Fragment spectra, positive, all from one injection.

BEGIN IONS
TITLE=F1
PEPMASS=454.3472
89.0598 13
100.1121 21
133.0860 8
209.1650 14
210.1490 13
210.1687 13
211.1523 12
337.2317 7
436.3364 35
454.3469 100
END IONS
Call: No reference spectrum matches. Formula: undetermined. Precursor loses H2O to 436.3364. Fragments with one fitting formula: 133.0860 C6H13O3+, 100.1121 C6H14N+, 89.0598 C4H9O2+. RT = 4.9 min

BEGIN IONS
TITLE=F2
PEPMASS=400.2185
87.0441 10 C4H7O2+
89.0598 15 C4H9O2+
117.0547 100 C5H9O3+
133.0860 10 C6H13O3+
161.0811 10 C7H13O4+
301.1446 11
319.1554 13
347.1501 16
365.1233 12
365.1615 19
END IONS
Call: Tentatively COC(=O)COCCOCCOCCOCCOCCOCC(=O)OC or a related isomer (C16H30O10, [M+NH4]+). Class: Carboxylic acids and derivatives. RT = 5.2 min.
Structure candidates for C16H30O10 [M+NH4]+, most likely first: COC(=O)COCCOCCOCCOCCOCCOCC(=O)OC (7%) | O=C(O)CCOCCOCCOCCOCCOCCOCCC(=O)O (7%) | not listed (86%)

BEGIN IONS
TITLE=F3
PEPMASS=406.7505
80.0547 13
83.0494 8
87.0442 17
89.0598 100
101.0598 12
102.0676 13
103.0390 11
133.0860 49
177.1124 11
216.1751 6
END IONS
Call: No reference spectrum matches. Formula: undetermined. Fragments with one fitting formula: 133.0860 C6H13O3+, 103.0390 C4H7O3+, 101.0598 C5H9O2+, 89.0598 C4H9O2+, 87.0442 C4H7O2+, 83.0494 C5H7O+. RT = 5.3 min

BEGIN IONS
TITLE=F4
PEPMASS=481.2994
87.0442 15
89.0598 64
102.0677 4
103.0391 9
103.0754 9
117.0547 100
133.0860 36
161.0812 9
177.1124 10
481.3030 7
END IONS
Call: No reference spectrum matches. Formula: undetermined. Fragments with one fitting formula: 161.0812 C7H13O4+, 133.0860 C6H13O3+, 117.0547 C5H9O3+, 103.0754 C5H11O2+, 103.0391 C4H7O3+, 89.0598 C4H9O2+, 87.0442 C4H7O2+. RT = 6.0 min

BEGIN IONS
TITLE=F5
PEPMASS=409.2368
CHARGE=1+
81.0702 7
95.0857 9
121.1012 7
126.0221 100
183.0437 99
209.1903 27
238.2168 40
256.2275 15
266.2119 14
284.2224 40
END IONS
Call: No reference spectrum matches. Candidate ion formulas, none certain: C18H37N2O6S+ (score 0.28, explains 100%). Fragments with one fitting formula: 121.1012 C9H13+, 95.0857 C7H11+, 81.0702 C6H9+. RT = 9.5 min

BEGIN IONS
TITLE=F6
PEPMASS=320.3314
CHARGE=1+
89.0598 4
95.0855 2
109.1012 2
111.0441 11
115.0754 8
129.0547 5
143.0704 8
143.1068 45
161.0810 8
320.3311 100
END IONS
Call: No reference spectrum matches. Formula: undetermined. Fragments with one fitting formula: 115.0754 C6H11O2+, 111.0441 C6H7O2+, 109.1012 C8H13+, 95.0855 C7H11+, 89.0598 C4H9O2+. RT = 9.7 min

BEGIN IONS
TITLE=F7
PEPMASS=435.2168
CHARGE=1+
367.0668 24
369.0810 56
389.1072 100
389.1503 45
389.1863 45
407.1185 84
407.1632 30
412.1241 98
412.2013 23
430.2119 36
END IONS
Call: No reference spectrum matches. Formula: undetermined. RT = 13.1 min

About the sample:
Source given for the study: environmental samples
MS platform: Q Exactive
Study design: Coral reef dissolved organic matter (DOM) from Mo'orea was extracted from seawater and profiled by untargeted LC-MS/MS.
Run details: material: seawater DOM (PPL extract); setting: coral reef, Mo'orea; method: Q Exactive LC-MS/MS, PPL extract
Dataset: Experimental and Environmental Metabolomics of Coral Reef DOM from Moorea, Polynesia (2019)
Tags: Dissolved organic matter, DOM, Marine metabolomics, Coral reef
